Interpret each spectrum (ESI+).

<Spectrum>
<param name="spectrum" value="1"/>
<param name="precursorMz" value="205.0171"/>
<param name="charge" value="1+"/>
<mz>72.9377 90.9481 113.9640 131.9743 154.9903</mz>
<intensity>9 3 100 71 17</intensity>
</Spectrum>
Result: Likely inorganic or metal-containing ion. Retention time: 10.4 min.

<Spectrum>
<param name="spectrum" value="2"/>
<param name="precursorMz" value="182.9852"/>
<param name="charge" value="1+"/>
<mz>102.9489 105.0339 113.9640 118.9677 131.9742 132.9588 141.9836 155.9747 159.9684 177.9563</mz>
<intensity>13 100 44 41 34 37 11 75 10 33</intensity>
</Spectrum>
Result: Likely inorganic or metal-containing ion. Retention time: 10.4 min.

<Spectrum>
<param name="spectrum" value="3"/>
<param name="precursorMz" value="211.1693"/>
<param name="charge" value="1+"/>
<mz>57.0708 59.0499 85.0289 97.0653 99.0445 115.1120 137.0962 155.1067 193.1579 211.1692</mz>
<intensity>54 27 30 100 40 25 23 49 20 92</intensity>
<ann>"C4H9+" "C3H7O+" "C4H5O2+" "C6H9O+" "C5H7O2+" "C7H15O+ (loss of C6H8O)" "C9H13O+ (loss of C4H10O)" "C9H15O2+ (loss of C4H8)" "C13H21O+ (loss of H2O)" "precursor"</ann>
</Spectrum>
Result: C13H23O2+; most likely C13H22O2 as [M+H]+. No structure assigned. Likely class: Organooxygen compounds. Retention time: 10.5 min.

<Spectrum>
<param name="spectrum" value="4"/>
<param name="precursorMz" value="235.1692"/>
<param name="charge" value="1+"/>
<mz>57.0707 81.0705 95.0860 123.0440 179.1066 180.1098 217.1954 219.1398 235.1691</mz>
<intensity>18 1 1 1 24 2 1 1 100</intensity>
<ann>"C4H9+" "" "" "C7H7O2+" "C11H15O2+ (loss of C4H8)" "" "" "" "precursor"</ann>
</Spectrum>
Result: Tentatively 3,5-Ditert-butyl-4-hydroxybenzaldehyde, CC(C)(C)c1cc(C=O)cc(C(C)(C)C)c1O or a related isomer (C15H22O2, [M+H]+). Retention time: 10.5 min.
Candidates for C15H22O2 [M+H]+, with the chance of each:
  3,5-Ditert-butyl-4-hydroxybenzaldehyde, CC(C)(C)c1cc(C=O)cc(C(C)(C)C)c1O (0.45)
  3,5-Di-tert-butylsalicylaldehyde, CC(C)(C)c1cc(C=O)c(O)c(C(C)(C)C)c1 (0.06)
  something else (0.49)

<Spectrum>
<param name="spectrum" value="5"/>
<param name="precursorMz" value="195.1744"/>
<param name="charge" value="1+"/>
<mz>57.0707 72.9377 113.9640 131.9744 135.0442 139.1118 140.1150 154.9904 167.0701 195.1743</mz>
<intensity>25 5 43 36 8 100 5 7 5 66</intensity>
<ann>"C4H9+" "" "" "" "" "C9H15O+ (loss of C4H8)" "" "" "" "precursor"</ann>
</Spectrum>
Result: C13H23O+; most likely C13H22O as [M+H]+. No structure assigned. A better scan would help confirm this. Retention time: 10.5 min.

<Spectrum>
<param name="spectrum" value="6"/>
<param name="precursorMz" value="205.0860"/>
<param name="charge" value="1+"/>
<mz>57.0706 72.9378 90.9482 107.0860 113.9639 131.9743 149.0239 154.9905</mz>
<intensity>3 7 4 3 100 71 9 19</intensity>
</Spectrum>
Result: Ion formula C12H13O3+; adduct and structure open. A better scan would help confirm this. Some main peaks are unassigned, so the spectrum may be mixed. Retention time: 10.6 min.

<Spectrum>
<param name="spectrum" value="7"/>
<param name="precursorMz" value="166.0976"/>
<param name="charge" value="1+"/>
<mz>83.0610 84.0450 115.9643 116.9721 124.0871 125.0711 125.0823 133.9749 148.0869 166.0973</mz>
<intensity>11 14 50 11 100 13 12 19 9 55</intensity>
<ann>"C4H7N2+ (loss of C4H5NO)" "C4H6NO+ (loss of C4H6N2)" "" "" "C6H10N3+ (loss of C2H2O)" "C6H9N2O+ (loss of C2H3N)" "" "" "C8H10N3+ (loss of H2O)" "precursor"</ann>
</Spectrum>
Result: Ion formula C8H12N3O+; adduct and structure open. A better scan would help confirm this. Retention time: 10.6 min.

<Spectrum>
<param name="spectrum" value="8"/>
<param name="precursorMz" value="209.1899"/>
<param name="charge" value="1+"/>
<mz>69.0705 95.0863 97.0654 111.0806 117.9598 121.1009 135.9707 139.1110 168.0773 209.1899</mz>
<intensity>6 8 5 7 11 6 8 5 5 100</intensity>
<ann>"C5H9+" "C7H11+" "C6H9O+" "C7H11O+ (loss of C7H14)" "" "C9H13+ (loss of C5H12O)" "" "C9H15O+ (loss of C5H10)" "" "precursor"</ann>
</Spectrum>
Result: Tentative composition C14H25O+. Retention time: 10.7 min.

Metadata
Source given for the study: Rattus norvegicus
MS platform: Q Exactive
Method: wash method
Title: ONR Primary - Stool and Plasma
